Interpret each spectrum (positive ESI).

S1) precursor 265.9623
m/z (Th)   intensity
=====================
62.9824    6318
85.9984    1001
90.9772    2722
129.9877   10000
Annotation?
Likely inorganic or metal-containing ion. RT 11.9 min.

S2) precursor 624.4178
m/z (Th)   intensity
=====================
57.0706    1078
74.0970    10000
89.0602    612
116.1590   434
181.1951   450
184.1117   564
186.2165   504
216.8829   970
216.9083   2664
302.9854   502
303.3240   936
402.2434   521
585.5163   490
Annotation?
By mass alone: 89.0602 C4H9O2+, 74.0970 C4H12N+. RT 11.9 min.

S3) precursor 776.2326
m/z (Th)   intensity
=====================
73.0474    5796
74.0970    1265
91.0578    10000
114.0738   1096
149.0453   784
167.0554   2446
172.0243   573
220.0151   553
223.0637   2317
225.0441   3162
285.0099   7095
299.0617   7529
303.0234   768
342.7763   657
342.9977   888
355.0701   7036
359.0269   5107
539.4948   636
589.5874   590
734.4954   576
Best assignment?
Likely siloxane background ion. RT 11.9 min.

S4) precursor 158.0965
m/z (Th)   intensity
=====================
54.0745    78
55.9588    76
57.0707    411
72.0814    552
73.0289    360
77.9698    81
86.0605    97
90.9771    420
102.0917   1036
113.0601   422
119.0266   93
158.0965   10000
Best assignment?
Ion formula probably C11H12N+. Possibly formed in the source. RT 12.0 min.

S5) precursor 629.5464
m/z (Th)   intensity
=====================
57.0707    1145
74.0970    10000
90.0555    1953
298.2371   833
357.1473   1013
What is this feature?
By mass alone: 90.0555 C3H8NO2+, 74.0970 C4H12N+. Ranked ion formulas (unconfirmed): C36H73N2O6+, score 0.44. RT 12.0 min.

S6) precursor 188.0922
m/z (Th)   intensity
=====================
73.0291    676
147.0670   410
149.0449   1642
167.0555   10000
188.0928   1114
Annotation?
Likely siloxane background ion. RT 12.1 min.

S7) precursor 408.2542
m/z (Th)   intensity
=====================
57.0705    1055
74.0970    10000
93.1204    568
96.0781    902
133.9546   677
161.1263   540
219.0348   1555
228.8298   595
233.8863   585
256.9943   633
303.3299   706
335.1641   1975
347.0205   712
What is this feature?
By mass alone: 74.0970 C4H12N+, 57.0705 C4H9+. RT 12.1 min.

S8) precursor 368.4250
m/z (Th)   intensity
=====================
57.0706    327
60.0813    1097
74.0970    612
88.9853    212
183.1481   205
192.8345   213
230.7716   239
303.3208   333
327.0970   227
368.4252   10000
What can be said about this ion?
Ion formula probably C25H54N+. RT 12.1 min.
Assigned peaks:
  57.0706: C4H9+
  60.0813: C3H10N+
  74.0970: C4H12N+
  368.4252: C25H54N+ (precursor)
Possible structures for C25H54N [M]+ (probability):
  docosyl(trimethyl)azanium, CCCCCCCCCCCCCCCCCCCCCC[N+](C)(C)C: 0.14
  other: 0.86

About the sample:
Source given for the study: environmental samples
MS platform: Q Exactive HF
Preparation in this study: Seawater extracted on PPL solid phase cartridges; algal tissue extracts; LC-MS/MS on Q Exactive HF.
This injection: water position: Mid_water; setting: kelp forest site 2; extract: PPL solid phase extraction; material: seawater dissolved organic matter
Study: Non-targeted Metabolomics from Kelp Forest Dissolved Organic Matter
